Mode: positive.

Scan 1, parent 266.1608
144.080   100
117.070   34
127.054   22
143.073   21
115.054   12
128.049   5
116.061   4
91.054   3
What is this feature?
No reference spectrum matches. No confident formula. Small ions: 144.080 C10H10N+, 117.070 C9H9+. It comes off at 208 s.

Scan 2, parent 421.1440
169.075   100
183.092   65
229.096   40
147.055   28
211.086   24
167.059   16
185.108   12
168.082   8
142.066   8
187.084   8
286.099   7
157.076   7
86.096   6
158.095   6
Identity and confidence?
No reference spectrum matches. No confident formula. Small ions: 86.096 C5H12N+. It comes off at 225 s.

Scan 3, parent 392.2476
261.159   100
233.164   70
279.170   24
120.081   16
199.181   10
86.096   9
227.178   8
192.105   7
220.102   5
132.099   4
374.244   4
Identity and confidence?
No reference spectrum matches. No confident formula. Small ions: 120.081 C8H10N+, 86.096 C5H12N+. Often a marker: 120.081 (phenylalanine immonium); isomers are possible. It comes off at 225 s.

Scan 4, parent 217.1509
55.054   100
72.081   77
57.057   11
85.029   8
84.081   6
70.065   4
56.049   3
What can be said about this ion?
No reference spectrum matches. No confident formula. It comes off at 84 s.

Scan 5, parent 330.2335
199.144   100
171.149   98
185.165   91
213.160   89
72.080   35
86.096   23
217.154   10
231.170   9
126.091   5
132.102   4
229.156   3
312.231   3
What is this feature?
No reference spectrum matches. No confident formula. Small ions: 86.096 C5H12N+, 72.080 C4H10N+. Often a marker: 86.096 (leucine or isoleucine immonium); isomers are possible. It comes off at 154 s.

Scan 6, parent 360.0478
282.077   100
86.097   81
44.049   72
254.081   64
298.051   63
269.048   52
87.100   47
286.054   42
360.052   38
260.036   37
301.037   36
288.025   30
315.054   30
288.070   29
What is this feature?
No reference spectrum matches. No confident formula. Small ions: 86.097 C5H12N+, 44.049 C2H6N+. Often a marker: 86.097 (leucine or isoleucine immonium); isomers are possible. It comes off at 259 s.

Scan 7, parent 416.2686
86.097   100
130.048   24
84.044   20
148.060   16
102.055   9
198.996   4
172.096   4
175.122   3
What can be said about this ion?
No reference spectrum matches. No confident formula. Small ions: 102.055 C4H8NO2+, 86.097 C5H12N+, 84.044 C4H6NO+. Often a marker: 86.097 (leucine or isoleucine immonium), 84.044 (glutamate or glutamine fragment); isomers are possible. It comes off at 222 s.

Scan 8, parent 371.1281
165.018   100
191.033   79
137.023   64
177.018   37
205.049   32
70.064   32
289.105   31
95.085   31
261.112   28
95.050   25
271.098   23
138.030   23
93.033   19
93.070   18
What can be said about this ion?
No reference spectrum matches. No confident formula. Small ions: 95.085 C7H11+, 95.050 C6H7O+, 93.070 C7H9+, 70.064 C4H8N+. Often a marker: 70.064 (proline immonium); isomers are possible. It comes off at 246 s.

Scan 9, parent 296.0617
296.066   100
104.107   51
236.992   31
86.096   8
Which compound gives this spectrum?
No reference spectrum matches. No confident formula. Small ions: 86.096 C5H12N+. Often a marker: 86.096 (leucine or isoleucine immonium); isomers are possible. It comes off at 61 s.

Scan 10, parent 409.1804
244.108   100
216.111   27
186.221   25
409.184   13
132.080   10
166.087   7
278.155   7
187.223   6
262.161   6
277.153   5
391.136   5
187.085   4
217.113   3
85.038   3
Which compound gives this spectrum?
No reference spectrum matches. No confident formula. Small ions: 166.087 C9H12NO2+, 132.080 C9H10N+. It comes off at 222 s.

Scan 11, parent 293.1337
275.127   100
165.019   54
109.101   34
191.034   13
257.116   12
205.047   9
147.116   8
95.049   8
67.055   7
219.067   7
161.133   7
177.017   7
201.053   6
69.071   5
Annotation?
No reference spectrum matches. No confident formula. Small ions: 161.133 C12H17+, 109.101 C8H13+, 67.055 C5H7+. It comes off at 243 s.

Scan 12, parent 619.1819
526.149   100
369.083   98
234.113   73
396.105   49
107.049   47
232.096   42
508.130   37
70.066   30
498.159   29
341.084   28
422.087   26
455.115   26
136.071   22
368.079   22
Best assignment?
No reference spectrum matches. No confident formula. Small ions: 70.066 C4H8N+. Often a marker: 70.066 (proline immonium); isomers are possible. It comes off at 220 s.

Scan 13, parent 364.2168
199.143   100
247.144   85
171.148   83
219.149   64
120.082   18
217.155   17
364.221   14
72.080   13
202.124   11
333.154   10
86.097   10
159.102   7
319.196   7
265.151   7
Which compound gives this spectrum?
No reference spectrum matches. No confident formula. Small ions: 159.102 C8H15O3+, 86.097 C5H12N+, 72.080 C4H10N+. It comes off at 182 s.

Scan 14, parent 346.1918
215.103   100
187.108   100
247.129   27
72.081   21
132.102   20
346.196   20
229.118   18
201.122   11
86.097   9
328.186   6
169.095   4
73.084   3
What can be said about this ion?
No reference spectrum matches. No confident formula. Small ions: 132.102 C6H14NO2+, 86.097 C5H12N+, 72.081 C4H10N+. It comes off at 140 s.

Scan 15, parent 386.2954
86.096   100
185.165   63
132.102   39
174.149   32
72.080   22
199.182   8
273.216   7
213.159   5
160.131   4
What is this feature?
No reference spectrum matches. No confident formula. Small ions: 86.096 C5H12N+, 72.080 C4H10N+. Often a marker: 86.096 (leucine or isoleucine immonium); isomers are possible. It comes off at 281 s.

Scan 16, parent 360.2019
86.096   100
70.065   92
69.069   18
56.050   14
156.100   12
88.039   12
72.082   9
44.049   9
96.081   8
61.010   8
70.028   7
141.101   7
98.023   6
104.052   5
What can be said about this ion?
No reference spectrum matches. No confident formula. Small ions: 96.081 C6H10N+, 88.039 C3H6NO2+, 86.096 C5H12N+, 72.082 C4H10N+, 70.065 C4H8N+, 70.028 C3H4NO+, 69.069 C5H9+, 56.050 C3H6N+, 44.049 C2H6N+. Often a marker: 86.096 (leucine or isoleucine immonium), 70.065 (proline immonium); isomers are possible. It comes off at 164 s.

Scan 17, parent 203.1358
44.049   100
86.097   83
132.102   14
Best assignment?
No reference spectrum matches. No confident formula. It comes off at 98 s.

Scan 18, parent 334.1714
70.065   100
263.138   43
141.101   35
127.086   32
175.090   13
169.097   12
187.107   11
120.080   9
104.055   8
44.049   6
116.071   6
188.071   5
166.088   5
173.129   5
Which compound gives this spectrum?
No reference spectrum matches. No confident formula. Small ions: 120.080 C8H10N+, 116.071 C5H10NO2+, 70.065 C4H8N+, 44.049 C2H6N+. Often a marker: 70.065 (proline immonium); isomers are possible. It comes off at 152 s.

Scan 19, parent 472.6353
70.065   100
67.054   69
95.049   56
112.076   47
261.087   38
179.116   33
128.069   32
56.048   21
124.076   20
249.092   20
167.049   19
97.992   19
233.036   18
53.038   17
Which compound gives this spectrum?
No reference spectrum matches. No confident formula. Small ions: 95.049 C6H7O+, 70.065 C4H8N+, 67.054 C5H7+, 53.038 C4H5+. Often a marker: 70.065 (proline immonium); isomers are possible. It comes off at 227 s.

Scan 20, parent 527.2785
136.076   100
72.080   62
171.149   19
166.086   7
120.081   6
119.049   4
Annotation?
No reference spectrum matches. No confident formula. Small ions: 120.081 C8H10N+, 72.080 C4H10N+. It comes off at 241 s.

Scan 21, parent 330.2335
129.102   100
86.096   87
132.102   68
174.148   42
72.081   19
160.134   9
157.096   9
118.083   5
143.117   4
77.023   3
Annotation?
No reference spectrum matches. No confident formula. Small ions: 86.096 C5H12N+, 72.081 C4H10N+. Often a marker: 86.096 (leucine or isoleucine immonium); isomers are possible. It comes off at 236 s.

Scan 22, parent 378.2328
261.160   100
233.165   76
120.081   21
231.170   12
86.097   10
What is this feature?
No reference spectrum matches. No confident formula. Small ions: 120.081 C8H10N+, 86.097 C5H12N+. Often a marker: 120.081 (phenylalanine immonium); isomers are possible. It comes off at 239 s.

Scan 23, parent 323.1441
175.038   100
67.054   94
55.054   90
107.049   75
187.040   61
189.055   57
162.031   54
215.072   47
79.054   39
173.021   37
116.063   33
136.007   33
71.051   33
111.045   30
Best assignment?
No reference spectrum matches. No confident formula. Small ions: 79.054 C6H7+, 67.054 C5H7+, 55.054 C4H7+. It comes off at 269 s.

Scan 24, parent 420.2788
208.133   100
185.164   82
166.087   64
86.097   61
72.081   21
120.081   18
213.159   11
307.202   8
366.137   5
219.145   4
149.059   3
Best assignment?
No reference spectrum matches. No confident formula. Small ions: 120.081 C8H10N+, 86.097 C5H12N+, 72.081 C4H10N+. Often a marker: 120.081 (phenylalanine immonium), 86.097 (leucine or isoleucine immonium); isomers are possible. It comes off at 296 s.

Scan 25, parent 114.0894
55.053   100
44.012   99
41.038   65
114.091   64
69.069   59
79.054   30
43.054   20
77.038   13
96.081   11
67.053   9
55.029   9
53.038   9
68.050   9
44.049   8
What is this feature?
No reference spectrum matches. No confident formula. Losses from the precursor: CH3NO to 69.069. Small ions: 69.069 C5H9+, 68.050 C4H6N+, 55.053 C4H7+, 55.029 C2H3N2+, 53.038 C4H5+, 44.049 C2H6N+, 41.038 C3H5+. It comes off at 132 s.

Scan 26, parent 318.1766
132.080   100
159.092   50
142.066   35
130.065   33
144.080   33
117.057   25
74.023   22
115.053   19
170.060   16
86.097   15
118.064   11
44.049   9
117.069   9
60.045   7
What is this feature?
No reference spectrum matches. No confident formula. Small ions: 132.080 C9H10N+, 118.064 C8H8N+, 117.069 C9H9+, 86.097 C5H12N+, 74.023 C2H4NO2+, 60.045 C2H6NO+, 44.049 C2H6N+. Often a marker: 86.097 (leucine or isoleucine immonium); isomers are possible. It comes off at 196 s.

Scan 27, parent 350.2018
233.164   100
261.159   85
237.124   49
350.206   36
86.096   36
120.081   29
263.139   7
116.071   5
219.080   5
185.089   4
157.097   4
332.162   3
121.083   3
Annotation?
Tentative composition C16H29N3NaO4+. Another ion of the same compound would help confirm this. (p = 0.64). It comes off at 153 s.
Peak formulas, by exact mass: 86.096 C5H12N+; 116.071 C5H10NO2+; 120.081 C8H10N+; 233.164 C14H21N2O+; 261.159 C15H21N2O2+ loss of CH8NNaO2; 263.139 C14H19N2O3+ loss of C2H10NNaO; 350.206 C16H29N3NaO4+ precursor

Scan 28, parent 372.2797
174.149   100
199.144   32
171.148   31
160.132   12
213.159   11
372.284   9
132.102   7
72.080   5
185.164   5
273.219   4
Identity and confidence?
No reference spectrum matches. No confident formula. Small ions: 72.080 C4H10N+. It comes off at 262 s.

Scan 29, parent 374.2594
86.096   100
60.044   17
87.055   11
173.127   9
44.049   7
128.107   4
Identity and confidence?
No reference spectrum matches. No confident formula. Small ions: 87.055 C3H7N2O+, 86.096 C5H12N+, 60.044 C2H6NO+, 44.049 C2H6N+. Often a marker: 86.096 (leucine or isoleucine immonium); isomers are possible. It comes off at 254 s.

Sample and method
Sample origin: Penicillium atrosanguineum
Instrument: 6545 Q-TOF LC/MS
Preparation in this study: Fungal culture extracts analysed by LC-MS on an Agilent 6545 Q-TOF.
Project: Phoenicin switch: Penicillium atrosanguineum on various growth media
